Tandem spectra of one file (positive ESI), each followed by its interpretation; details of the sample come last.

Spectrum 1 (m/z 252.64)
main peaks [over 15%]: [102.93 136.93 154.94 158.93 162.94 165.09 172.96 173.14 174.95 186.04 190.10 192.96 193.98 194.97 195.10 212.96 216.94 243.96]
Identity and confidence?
Likely inorganic or metal-containing ion. tR 6.9 min.

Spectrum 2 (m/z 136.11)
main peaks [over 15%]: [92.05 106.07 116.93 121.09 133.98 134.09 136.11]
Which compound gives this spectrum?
The ion is C9H14N+. tR 7.0 min.

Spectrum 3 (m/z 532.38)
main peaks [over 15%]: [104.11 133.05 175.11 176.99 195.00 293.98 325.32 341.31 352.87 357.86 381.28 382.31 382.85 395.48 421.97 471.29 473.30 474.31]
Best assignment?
Tentative composition C26H56NNaO6P+. A better scan would help confirm this. tR 7.1 min.

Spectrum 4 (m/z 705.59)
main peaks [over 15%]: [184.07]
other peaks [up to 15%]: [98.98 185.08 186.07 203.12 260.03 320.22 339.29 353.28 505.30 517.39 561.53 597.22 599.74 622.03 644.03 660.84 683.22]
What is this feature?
Likely formula C39H81N2O6P ([M+H]+, ion C39H82N2O6P+). tR 7.3 min.

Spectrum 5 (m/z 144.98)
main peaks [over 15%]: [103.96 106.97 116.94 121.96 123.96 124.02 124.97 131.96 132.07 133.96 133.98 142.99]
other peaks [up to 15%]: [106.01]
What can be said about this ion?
Likely inorganic or metal-containing ion. tR 7.3 min.

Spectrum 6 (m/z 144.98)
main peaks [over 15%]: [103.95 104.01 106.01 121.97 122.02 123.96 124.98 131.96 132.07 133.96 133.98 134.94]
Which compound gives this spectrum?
Likely inorganic or metal-containing ion. tR 7.3 min.

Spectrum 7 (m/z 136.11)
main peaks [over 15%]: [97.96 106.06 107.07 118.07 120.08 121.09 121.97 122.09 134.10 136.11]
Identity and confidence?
Tentative composition C9H14N+. tR 7.5 min.

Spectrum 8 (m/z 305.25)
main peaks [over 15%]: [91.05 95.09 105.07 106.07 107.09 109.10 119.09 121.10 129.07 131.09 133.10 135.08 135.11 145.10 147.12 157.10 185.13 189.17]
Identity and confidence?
Tentative composition C20H33O2+. tR 7.7 min.

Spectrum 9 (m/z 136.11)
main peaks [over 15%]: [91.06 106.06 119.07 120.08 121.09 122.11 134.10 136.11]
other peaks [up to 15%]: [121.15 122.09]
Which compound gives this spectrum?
The ion is C9H14N+. tR 8.1 min.

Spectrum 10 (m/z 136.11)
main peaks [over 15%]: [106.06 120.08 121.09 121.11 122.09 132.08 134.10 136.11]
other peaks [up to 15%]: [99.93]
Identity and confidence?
The ion is C9H14N+. tR 8.6 min.

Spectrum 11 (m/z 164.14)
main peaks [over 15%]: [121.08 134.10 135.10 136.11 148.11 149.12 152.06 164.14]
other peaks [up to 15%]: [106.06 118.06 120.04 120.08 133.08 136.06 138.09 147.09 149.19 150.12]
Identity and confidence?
Likely formula C11H17N ([M+H]+, ion C11H18N+). tR 8.9 min.

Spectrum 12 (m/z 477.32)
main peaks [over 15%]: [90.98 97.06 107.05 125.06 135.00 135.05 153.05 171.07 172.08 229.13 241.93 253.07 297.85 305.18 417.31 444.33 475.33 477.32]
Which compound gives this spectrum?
Tentative composition C26H46NaO6+. A better scan would help confirm this. tR 9.0 min.

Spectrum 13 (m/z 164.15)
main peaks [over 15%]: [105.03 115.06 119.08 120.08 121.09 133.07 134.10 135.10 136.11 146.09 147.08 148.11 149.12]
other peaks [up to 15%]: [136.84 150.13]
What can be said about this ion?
The ion is C11H18N+. A better scan would help confirm this. tR 9.0 min.

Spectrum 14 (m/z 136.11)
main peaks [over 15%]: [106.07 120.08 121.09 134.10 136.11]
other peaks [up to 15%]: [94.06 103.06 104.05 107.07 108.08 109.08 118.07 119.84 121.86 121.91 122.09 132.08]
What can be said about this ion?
The ion is C9H14N+. tR 9.2 min.

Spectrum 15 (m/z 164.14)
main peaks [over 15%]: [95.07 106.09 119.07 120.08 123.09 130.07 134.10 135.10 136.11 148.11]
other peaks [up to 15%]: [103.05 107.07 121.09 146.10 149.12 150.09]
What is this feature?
Likely formula C11H17N ([M+H]+, ion C11H18N+). tR 9.2 min.

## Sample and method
Species: Homo sapiens
Acquired on: maXis
Preparation in this study: Sputum extracted sequentially with ethyl acetate then methanol, dried and redissolved in methanol. Bruker maXis qTOF, water/acetonitrile gradient with 0.1% formic acid, 840 s run, positive ion data-dependent MS/MS.
Extract: ethyl acetate then methanol
Material: sputum
Clinical group: cystic fibrosis
Method: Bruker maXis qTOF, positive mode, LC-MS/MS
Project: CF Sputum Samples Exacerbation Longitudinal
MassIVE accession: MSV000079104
